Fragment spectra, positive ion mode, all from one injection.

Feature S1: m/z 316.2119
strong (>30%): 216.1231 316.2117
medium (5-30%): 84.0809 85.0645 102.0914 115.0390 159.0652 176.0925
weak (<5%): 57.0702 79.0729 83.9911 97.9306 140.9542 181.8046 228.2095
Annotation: Tentatively COC(=O)CCC(=O)OCCN1C(C)(C)CC(O)CC1(C)C (C16H29NO5, [M+H]+). Confidence 0.64. tR 1.1 min.
Annotated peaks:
- 316.2117 precursor
- 216.1231 C10H18NO4+ (loss of C6H12O)
- 176.0925 C7H14NO4+ (loss of C9H16O)
- 159.0652 C7H11O4+ (loss of C9H19NO)
- 115.0390 C5H7O3+
- 102.0914 C5H12NO+
- 85.0645 C5H9O+
- 84.0809 C5H10N+
Ranked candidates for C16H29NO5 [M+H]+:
- COC(=O)CCC(=O)OCCN1C(C)(C)CC(O)CC1(C)C (0.64)
- C=C(CC(=O)OC)OOCCN1C(C)(C)CC(O)CC1(C)C (0.06)
- COC(=O)CCC(=O)OCCN1C(C)(C)CCC(O)C1(C)C (0.03)
- not listed (0.27)

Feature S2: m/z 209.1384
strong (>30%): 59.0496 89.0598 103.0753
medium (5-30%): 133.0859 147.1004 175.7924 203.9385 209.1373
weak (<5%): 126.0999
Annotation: [M+H]+ of C9H20O5, probably COCCOCCOCCOCCO. Class: Organooxygen compounds. Confidence 0.82. tR 1.1 min.
Annotated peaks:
- 209.1373 precursor
- 133.0859 C6H13O3+ (loss of C3H8O2)
- 103.0753 C5H11O2+ from *CCOCCOC
- 89.0598 C4H9O2+ (loss of C5H12O3)
- 59.0496 C3H7O+ (loss of C6H14O4)
Ranked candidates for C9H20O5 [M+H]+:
- COCCOCCOCCOCCO (0.82)
- not listed (0.18)

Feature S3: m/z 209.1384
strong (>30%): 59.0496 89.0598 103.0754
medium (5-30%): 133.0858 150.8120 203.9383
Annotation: [M+H]+ of C9H20O5, probably COCCOCCOCCOCCO. Class: Organooxygen compounds. Confidence 0.82. tR 1.4 min.
Annotated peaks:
- 133.0858 C6H13O3+ (loss of C3H8O2)
- 103.0754 C5H11O2+ from *CCOCCOC
- 89.0598 C4H9O2+ (loss of C5H12O3)
- 59.0496 C3H7O+ (loss of C6H14O4)
Ranked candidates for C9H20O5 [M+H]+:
- COCCOCCOCCOCCO (0.82)
- not listed (0.18)

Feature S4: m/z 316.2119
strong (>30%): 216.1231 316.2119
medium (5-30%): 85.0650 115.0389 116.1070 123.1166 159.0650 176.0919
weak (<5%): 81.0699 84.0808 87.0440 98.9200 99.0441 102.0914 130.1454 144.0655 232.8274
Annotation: Tentatively COC(=O)CCC(=O)OCCN1C(C)(C)CC(O)CC1(C)C (C16H29NO5, [M+H]+). Confidence 0.65. tR 1.4 min.
Annotated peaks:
- 316.2119 precursor
- 216.1231 C10H18NO4+ (loss of C6H12O)
- 176.0919 C7H14NO4+ (loss of C9H16O)
- 159.0650 C7H11O4+ (loss of C9H19NO)
- 123.1166 C9H15+ (loss of C7H15NO5)
- 116.1070 C6H14NO+
- 115.0389 C5H7O3+
- 102.0914 C5H12NO+
- 99.0441 C5H7O2+
- 87.0440 C4H7O2+
- 85.0650 C5H9O+
- 84.0808 C5H10N+
- 81.0699 C6H9+
Ranked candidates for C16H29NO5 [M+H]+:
- COC(=O)CCC(=O)OCCN1C(C)(C)CC(O)CC1(C)C (0.65)
- C=C(CC(=O)OC)OOCCN1C(C)(C)CC(O)CC1(C)C (0.06)
- COC(=O)CCC(=O)OCCN1C(C)(C)CCC(O)C1(C)C (0.03)
- not listed (0.26)

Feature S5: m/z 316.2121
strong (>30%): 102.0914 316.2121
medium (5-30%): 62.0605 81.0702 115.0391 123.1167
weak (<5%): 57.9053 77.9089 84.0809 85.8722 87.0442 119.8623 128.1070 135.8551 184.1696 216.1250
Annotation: Ion C16H30NO5+, likely [M+H]+ of C16H29NO5; structure open. Class: Fatty Acyls. Confidence 0.90. tR 1.9 min.
Annotated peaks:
- 316.2121 precursor
- 128.1070 C7H14NO+ (loss of C9H16O4)
- 123.1167 C9H15+ (loss of C7H15NO5)
- 115.0391 C5H7O3+
- 102.0914 C5H12NO+
- 84.0809 C5H10N+
- 81.0702 C6H9+
- 62.0605 C2H8NO+
Ranked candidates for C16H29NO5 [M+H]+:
- COC(=O)CCC(=O)OCCN1C(C)(C)CC(O)CC1(C)C (0.11)
- CC1(C)CC(OC(=O)CCCC(=O)O)CC(C)(C)N1CCO (in silico) (0.03)
- COC(=O)CCC(=O)OC1CC(C)(C)N(CCO)C(C)(C)C1 (in silico) (0.03)
- not listed (0.83)

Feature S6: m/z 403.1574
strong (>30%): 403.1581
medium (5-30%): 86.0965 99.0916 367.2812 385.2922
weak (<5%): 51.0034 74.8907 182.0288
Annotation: By mass alone: 99.0916 C5H11N2+, 86.0965 C5H12N+. tR 2.1 min.

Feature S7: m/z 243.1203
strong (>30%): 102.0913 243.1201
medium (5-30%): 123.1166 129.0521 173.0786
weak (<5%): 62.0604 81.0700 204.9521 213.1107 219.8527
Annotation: By mass alone: 102.0913 C5H12NO+, 81.0700 C6H9+, 62.0604 C2H8NO+. tR 2.1 min.

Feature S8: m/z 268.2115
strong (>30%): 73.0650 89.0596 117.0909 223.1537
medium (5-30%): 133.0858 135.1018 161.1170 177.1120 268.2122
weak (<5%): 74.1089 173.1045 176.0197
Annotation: Ion C12H30NO5+, likely [M+NH4]+ of C12H26O5; structure open. Class: Organooxygen compounds. Confidence 0.85. tR 2.3 min.
Annotated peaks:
- 268.2122 precursor
- 223.1537 C10H23O5+ (loss of C2H7N)
- 135.1018 C6H15O3+ (loss of C6H15NO2)
- 133.0858 C6H13O3+ (loss of C6H17NO2)
- 117.0909 C6H13O2+ (loss of C6H17NO3)
- 89.0596 C4H9O2+ (loss of C8H21NO3)
- 73.0650 C4H9O+ (loss of C8H21NO4)
Ranked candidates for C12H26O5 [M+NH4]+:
- 3,6,9,12,15-Pentaoxaheptadecane, CCOCCOCCOCCOCCOCC (0.10)
- not listed (0.90)

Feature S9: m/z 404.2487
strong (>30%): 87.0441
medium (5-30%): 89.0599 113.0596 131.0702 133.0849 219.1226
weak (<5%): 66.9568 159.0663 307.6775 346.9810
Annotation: Tentative composition C16H38NO10+. This ion alone may not settle the call. Confidence 0.82. tR 2.4 min.
Annotated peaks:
- 219.1226 C10H19O5+ (loss of C6H19NO5)
- 133.0849 C6H13O3+
- 131.0702 C6H11O3+
- 113.0596 C6H9O2+
- 89.0599 C4H9O2+
- 87.0441 C4H7O2+

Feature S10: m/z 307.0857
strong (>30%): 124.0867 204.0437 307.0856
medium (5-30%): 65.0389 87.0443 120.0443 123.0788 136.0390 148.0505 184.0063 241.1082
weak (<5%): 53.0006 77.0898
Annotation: [M+H]+ of C13H14N4O3S, probably Cc1cc(C)nc(NS(=O)(=O)c2ccc(NC=O)cc2)n1. Class: Benzene and substituted derivatives. Confidence 0.71. tR 2.4 min.
Annotated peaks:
- 307.0856 precursor
- 241.1082 C13H13N4O+ (loss of H2O2S)
- 204.0437 C6H10N3O3S+ (loss of C7H5N)
- 184.0063 C7H6NO3S+ from *S(=O)(=O)c1ccc(NC=O)cc1
- 148.0505 C7H6N3O+ (loss of C6H9NO2S)
- 136.0390 C7H6NO2+ (loss of C6H9N3OS)
- 124.0867 C6H10N3+ from *Nc1nc(C)cc(C)n1
- 123.0788 C6H9N3+•
- 120.0443 C7H6NO+ from *c1ccc(NC=O)cc1
- 87.0443 C4H7O2+
- 65.0389 C5H5+
Ranked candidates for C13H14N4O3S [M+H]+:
- Cc1cc(C)nc(NS(=O)(=O)c2ccc(NC=O)cc2)n1 (0.71)
- not listed (0.29)

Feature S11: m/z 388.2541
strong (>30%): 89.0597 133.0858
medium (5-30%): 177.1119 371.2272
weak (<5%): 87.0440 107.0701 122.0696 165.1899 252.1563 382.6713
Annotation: [M+NH4]+ of C16H34O9, probably Octaethylene glycol, OCCOCCOCCOCCOCCOCCOCCOCCO. Class: Organooxygen compounds. Confidence 0.89. tR 2.4 min.
Annotated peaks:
- 371.2272 C16H35O9+ (loss of NH3)
- 177.1119 C8H17O4+ from *CCOCCOCCOCCO
- 133.0858 C6H13O3+ from *CCOCCOCCO
- 89.0597 C4H9O2+ from *CCOCCO
- 87.0440 C4H7O2+
Ranked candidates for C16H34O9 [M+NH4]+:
- Octaethylene glycol, OCCOCCOCCOCCOCCOCCOCCOCCO (0.89)
- not listed (0.11)

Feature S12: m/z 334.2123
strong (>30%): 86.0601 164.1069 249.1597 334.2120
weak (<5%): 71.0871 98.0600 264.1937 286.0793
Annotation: Ion C18H28N3O3+, likely [M+H]+ of C18H27N3O3; structure open. Confidence 0.82. tR 2.5 min.
Annotated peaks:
- 334.2120 precursor
- 249.1597 C14H21N2O2+ (loss of C4H7NO)
- 164.1069 C10H14NO+ (loss of C8H14N2O2)
- 98.0600 C5H8NO+
- 86.0601 C4H8NO+

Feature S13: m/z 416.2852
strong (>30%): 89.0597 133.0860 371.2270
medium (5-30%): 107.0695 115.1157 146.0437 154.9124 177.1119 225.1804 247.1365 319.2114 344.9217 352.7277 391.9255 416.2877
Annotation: Ion C18H42NO9+, likely [M+NH4]+ of C18H38O9; structure open. Class: Organooxygen compounds. Confidence 0.81. tR 2.5 min.
Annotated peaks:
- 416.2877 precursor
- 371.2270 C16H35O9+ (loss of C2H7N)
- 319.2114 C16H31O6+ (loss of C2H11NO3)
- 177.1119 C8H17O4+
- 133.0860 C6H13O3+
- 107.0695 C4H11O3+
- 89.0597 C4H9O2+
Ranked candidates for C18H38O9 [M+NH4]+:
- 3,6,9,12,15,18,21,24-octaoxahexacosan-1-ol, CCOCCOCCOCCOCCOCCOCCOCCOCCO (0.41)
- not listed (0.59)

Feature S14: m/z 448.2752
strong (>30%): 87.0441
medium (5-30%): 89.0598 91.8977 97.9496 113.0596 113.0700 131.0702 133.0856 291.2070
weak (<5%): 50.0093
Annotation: Tentative composition C18H42NO11+. Confidence 0.66. tR 2.5 min.
Annotated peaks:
- 133.0856 C6H13O3+
- 131.0702 C6H11O3+
- 113.0596 C6H9O2+
- 89.0598 C4H9O2+
- 87.0441 C4H7O2+

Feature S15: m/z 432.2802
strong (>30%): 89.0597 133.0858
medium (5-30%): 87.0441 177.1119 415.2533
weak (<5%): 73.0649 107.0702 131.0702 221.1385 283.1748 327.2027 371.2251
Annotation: [M+NH4]+ of C18H38O10, probably Nonaethylene glycol, OCCOCCOCCOCCOCCOCCOCCOCCOCCO. Class: Organooxygen compounds. Confidence 0.88. tR 2.6 min.
Annotated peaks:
- 415.2533 C18H39O10+ (loss of NH3)
- 177.1119 C8H17O4+ from *CCOCCOCCOCCO
- 133.0858 C6H13O3+ from *CCOCCOCCO
- 89.0597 C4H9O2+ from *CCOCCO
- 87.0441 C4H7O2+
Ranked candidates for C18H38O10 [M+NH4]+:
- Nonaethylene glycol, OCCOCCOCCOCCOCCOCCOCCOCCOCCO (0.88)
- not listed (0.12)

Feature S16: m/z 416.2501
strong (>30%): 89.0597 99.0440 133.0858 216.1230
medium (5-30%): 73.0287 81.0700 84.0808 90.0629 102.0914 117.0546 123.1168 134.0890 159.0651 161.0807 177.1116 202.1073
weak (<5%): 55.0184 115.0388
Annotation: By mass alone: 161.0807 C7H13O4+, 159.0651 C7H11O4+, 133.0858 C6H13O3+, 123.1168 C9H15+, 117.0546 C5H9O3+, 102.0914 C5H12NO+, 99.0440 C5H7O2+, 89.0597 C4H9O2+, 84.0808 C5H10N+, 81.0700 C6H9+, 73.0287 C3H5O2+. tR 2.6 min.

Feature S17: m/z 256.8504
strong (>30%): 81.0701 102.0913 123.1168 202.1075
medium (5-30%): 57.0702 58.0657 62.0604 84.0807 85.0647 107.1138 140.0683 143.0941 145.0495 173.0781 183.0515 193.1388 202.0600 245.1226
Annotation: No annotation. tR 2.8 min.

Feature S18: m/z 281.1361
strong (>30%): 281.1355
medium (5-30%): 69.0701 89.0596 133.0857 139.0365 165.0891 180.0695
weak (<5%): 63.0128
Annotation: Tentative composition C13H22NaO5+. A better scan would help confirm this. Confidence 0.74. tR 2.9 min.
Annotated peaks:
- 281.1355 precursor
- 165.0891 C8H14NaO2+ (loss of C5H8O3)
- 139.0365 C5H8NaO3+ (loss of C8H14O2)
- 133.0857 C6H13O3+ (loss of C7H9NaO2)
- 89.0596 C4H9O2+ (loss of C9H13NaO3)
- 69.0701 C5H9+

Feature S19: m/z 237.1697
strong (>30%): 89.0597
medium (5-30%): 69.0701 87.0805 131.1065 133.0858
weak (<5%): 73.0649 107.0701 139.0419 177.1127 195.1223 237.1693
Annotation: Tentatively 2-[2-[2-(2-propoxyethoxy)ethoxy]ethoxy]ethanol, CCCOCCOCCOCCOCCO (C11H24O5, [M+H]+). Class: Organooxygen compounds. Confidence 0.66. tR 2.9 min.
Annotated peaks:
- 237.1693 precursor
- 195.1223 C8H19O5+ (loss of C3H6)
- 133.0858 C6H13O3+ (loss of C5H12O2)
- 131.1065 C7H15O2+ (loss of C4H10O3)
- 107.0701 C4H11O3+ (loss of C7H14O2)
- 89.0597 C4H9O2+ (loss of C7H16O3)
- 87.0805 C5H11O+ (loss of C6H14O4)
- 69.0701 C5H9+ (loss of C6H16O5)
Ranked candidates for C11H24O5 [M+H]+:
- 2-[2-[2-(2-propoxyethoxy)ethoxy]ethoxy]ethanol, CCCOCCOCCOCCOCCO (0.66)
- not listed (0.34)

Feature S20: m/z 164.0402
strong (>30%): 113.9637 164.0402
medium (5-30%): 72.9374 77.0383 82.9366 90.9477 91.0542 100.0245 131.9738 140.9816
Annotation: Neutral losses: CH2O2 + H2O to 100.0245. By mass alone: 91.0542 C7H7+. tR 3.0 min.

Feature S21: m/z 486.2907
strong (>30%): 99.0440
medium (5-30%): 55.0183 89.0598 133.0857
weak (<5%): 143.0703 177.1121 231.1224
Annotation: Tentatively C=CC(=O)OCCOCCOCCOCCOCCOCCOCCOCCOCCO (C21H40O11, [M+NH4]+). Class: Carboxylic acids and derivatives. Confidence 0.66. tR 3.4 min.
Annotated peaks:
- 133.0857 C6H13O3+
- 99.0440 C5H7O2+
- 89.0598 C4H9O2+
- 55.0183 C3H3O+
Ranked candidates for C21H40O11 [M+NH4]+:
- C=CC(=O)OCCOCCOCCOCCOCCOCCOCCOCCOCCO (0.66)
- COC=C(C)C(=O)OCCOCCOCCOCCOCCOCCOCCOCCO (0.06)
- not listed (0.28)

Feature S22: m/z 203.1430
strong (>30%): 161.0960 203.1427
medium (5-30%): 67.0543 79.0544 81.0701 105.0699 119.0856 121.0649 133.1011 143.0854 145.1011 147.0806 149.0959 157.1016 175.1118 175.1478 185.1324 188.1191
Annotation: Neutral losses: H2O to 185.1324, CO to 175.1478, C3H6 to 161.0960, C4H8 to 147.0806. By mass alone: 157.1016 C12H13+, 149.0959 C10H13O+, 145.1011 C11H13+, 143.0854 C11H11+, 133.1011 C10H13+, 121.0649 C8H9O+, 119.0856 C9H11+, 105.0699 C8H9+, 81.0701 C6H9+, 79.0544 C6H7+, 67.0543 C5H7+. tR 3.4 min.

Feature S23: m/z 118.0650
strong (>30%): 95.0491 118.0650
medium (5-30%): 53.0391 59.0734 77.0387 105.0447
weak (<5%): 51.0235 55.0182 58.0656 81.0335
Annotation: Tentative composition C8H8N+. tR 3.4 min.

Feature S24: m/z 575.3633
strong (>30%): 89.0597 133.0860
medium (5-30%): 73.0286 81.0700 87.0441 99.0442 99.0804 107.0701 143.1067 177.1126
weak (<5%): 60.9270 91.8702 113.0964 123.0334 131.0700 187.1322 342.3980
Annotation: Ion C26H55O13+, likely [M+H]+ of C26H54O13; structure open. Class: Organooxygen compounds. Confidence 0.80. tR 3.5 min.
Annotated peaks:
- 187.1322 C10H19O3+
- 177.1126 C8H17O4+
- 143.1067 C8H15O2+
- 133.0860 C6H13O3+
- 131.0700 C6H11O3+
- 107.0701 C4H11O3+
- 99.0804 C6H11O+
- 99.0442 C5H7O2+
- 89.0597 C4H9O2+
- 87.0441 C4H7O2+
- 81.0700 C6H9+
- 73.0286 C3H5O2+
Ranked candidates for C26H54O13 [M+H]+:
- CCC(CO)(COCCOCCOCCOCCOCCO)COCCOCCOCCOCCOCCO (in silico) (0.11)
- not listed (0.89)

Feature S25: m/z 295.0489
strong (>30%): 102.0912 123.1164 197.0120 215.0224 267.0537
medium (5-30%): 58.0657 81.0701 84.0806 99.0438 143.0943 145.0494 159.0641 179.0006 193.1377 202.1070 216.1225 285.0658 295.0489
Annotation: Likely metal adduct ion. A better scan would help confirm this. Confidence 0.82. tR 3.5 min.

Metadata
Source given for the study: environmental samples
MS platform: Q Exactive
Run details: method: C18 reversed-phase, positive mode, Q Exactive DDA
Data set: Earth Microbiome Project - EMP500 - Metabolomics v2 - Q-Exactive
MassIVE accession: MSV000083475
